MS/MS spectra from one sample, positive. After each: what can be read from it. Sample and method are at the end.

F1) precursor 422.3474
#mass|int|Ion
57.034|0.273|C3H5O+
69.070|0.256|C5H9+
75.044|0.408|C3H7O2+
81.070|0.645|C6H9+
83.086|0.556|C6H11+
95.085|1.000|C7H11+
97.101|0.573|C7H13+
109.101|0.771|C8H13+
123.117|0.296|C9H15+
149.096|0.472|C10H13O+
327.268|0.262|
335.189|0.304|
355.263|0.412|
373.273|0.396|
-> Ion C22H48NO6+, likely [M+NH4]+ of C22H44O6; structure open. (p = 0.85). RT = 6.3 min

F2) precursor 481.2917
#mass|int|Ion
67.054|0.029|
81.070|0.091|C6H9+
83.086|0.026|
86.096|0.026|
95.085|0.111|C7H11+
97.101|0.028|
98.984|0.474|H4O4P+
104.107|0.032|
109.101|0.071|C8H13+
123.117|0.027|
155.010|1.000|C3H8O5P+
173.021|0.211|C3H10O6P+
184.073|0.021|
229.048|0.130|C6H14O7P+
-> Tentatively the lipid LPG O-17:2 (C23H45O8P, [M+H]+). (p = 0.57). RT = 6.4 min

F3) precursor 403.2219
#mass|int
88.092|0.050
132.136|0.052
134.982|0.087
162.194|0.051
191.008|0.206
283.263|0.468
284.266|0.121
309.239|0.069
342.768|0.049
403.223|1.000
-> Tentative composition C18H37NaO6P+. RT = 6.5 min

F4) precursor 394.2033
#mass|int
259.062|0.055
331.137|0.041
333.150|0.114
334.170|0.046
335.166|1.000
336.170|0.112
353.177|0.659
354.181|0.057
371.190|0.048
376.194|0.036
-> Ranked ion formulas (unconfirmed): C21H32NO4S+ (65% of fragment height). RT = 6.6 min

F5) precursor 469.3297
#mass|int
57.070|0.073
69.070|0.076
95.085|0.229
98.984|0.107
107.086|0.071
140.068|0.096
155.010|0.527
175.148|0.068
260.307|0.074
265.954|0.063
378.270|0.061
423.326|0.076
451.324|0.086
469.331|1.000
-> Composition C30H45O4+; not identified further. This scan alone may not settle the call. RT = 6.8 min

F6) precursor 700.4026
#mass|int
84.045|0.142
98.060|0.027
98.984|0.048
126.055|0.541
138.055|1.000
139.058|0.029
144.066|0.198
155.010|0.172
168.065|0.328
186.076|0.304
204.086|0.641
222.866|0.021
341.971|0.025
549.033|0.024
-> Ranked ion formulas (unconfirmed): C32H63NO13P+ (88% of fragment height); C37H59NNaO10+ (84% of fragment height). Low-mass fragments fit 144.066 C6H10NO3+, 84.045 C4H6NO+. RT = 6.8 min

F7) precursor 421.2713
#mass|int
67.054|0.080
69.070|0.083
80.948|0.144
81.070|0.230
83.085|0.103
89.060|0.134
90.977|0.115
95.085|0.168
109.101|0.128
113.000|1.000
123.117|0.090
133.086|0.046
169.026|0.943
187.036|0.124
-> Low-mass fragments fit 123.117 C9H15+, 109.101 C8H13+, 95.085 C7H11+, 89.060 C4H9O2+, 83.085 C6H11+, 81.070 C6H9+, 69.070 C5H9+, 67.054 C5H7+. RT = 7.2 min

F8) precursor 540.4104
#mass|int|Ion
57.070|0.357|C4H9+
59.050|0.082|C3H7O+
64.978|0.160|
71.086|0.342|C5H11+
73.029|1.000|C3H5O2+
80.948|0.156|
85.101|0.162|C6H13+
89.060|0.957|C4H9O2+
133.086|0.457|C6H13O3+
145.086|0.837|C7H13O3+
155.009|0.080|
200.953|0.294|
495.196|0.075|
497.695|0.080|
-> Tentative composition C27H58NO9+. (p = 0.66). RT = 7.5 min

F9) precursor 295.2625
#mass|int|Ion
57.070|0.306|C4H9+
69.070|0.809|C5H9+
81.070|0.631|C6H9+
83.086|0.720|C6H11+
90.977|1.000|
95.085|0.564|C7H11+
97.101|0.647|C7H13+
109.101|0.458|C8H13+
121.101|0.369|C9H13+
133.101|0.392|C10H13+
158.964|0.341|
172.097|0.405|
245.226|0.789|C18H29+ (loss of CH6O2)
263.237|0.694|C18H31O+ (loss of CH4O)
-> Composition C19H35O2+; not identified further. Class: Fatty Acyls. (p = 1.00). RT = 7.6 min

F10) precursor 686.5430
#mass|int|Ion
57.070|0.165|C4H9+
59.929|0.036|
71.086|0.206|C5H11+
73.029|0.054|C3H5O2+
73.065|0.086|C4H9O+
80.948|0.041|
85.101|0.165|C6H13+
89.060|1.000|C4H9O2+
129.122|0.039|
133.086|0.463|C6H13O3+
177.112|0.147|C8H17O4+
463.719|0.045|
523.277|0.052|
-> Tentatively CCCCCCCCCCCCCCCOCCOCCOCCOCCOCCOCCOCCOCCOCCOCCO or a related isomer (C35H72O11, [M+NH4]+). Class: Organooxygen compounds. (p = 0.52). RT = 8.0 min.
Candidates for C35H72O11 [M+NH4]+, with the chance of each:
40% CCCCCCCCCCCCCCCOCCOCCOCCOCCOCCOCCOCCOCCOCCOCCO
60% something else

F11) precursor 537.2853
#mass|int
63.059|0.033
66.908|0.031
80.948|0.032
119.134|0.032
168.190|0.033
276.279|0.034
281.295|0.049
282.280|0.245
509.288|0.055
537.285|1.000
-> Tentative composition C33H37N4O3+. This scan alone may not settle the call. RT = 8.3 min

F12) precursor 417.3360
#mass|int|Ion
69.070|0.085|C5H9+
80.948|0.104|
116.053|0.113|
124.907|0.052|
137.131|0.053|
147.116|0.106|C11H15+
161.132|0.069|C12H17+
184.889|0.058|
233.070|0.050|
255.211|0.780|C19H27+
273.221|1.000|C19H29O+
274.225|0.066|
351.852|0.052|
417.336|0.323|precursor
-> Likely Tigogenin, CC1CCC2(OC1)OC1CC3C4CCC5CC(O)CCC5(C)C4CCC3(C)C1C2C (C27H44O3, [M+H]+). Class: Prenol lipids. (p = 0.81). RT = 8.3 min.
Candidates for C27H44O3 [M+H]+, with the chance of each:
81% Tigogenin, CC1CCC2(OC1)OC1CC3C4CCC5CC(O)CCC5(C)C4CCC3(C)C1C2C
4% CC1CCC2(OC1)OC1CC3C4CCC5CCC(O)CC5(C)C4CCC3(C)C1C2C
15% something else

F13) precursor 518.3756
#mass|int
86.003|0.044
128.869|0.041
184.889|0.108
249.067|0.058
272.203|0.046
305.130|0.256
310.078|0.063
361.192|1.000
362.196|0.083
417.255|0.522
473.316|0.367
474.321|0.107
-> Ranked ion formulas (unconfirmed): C31H53NO3P+ (67% of fragment height). Neutral losses: C2H7N to 473.316. RT = 8.9 min

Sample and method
Organism or sample type: Mus musculus
Mass spectrometer: Q Exactive
Preparation in this study: Mouse feces extracts analysed by C18 reversed-phase UHPLC on a Thermo Q Exactive, positive polarity LC-MS/MS.
This injection: material: feces; genotype: wild type; medium: normal chow diet
Data set: SEED - Fpr1
MassIVE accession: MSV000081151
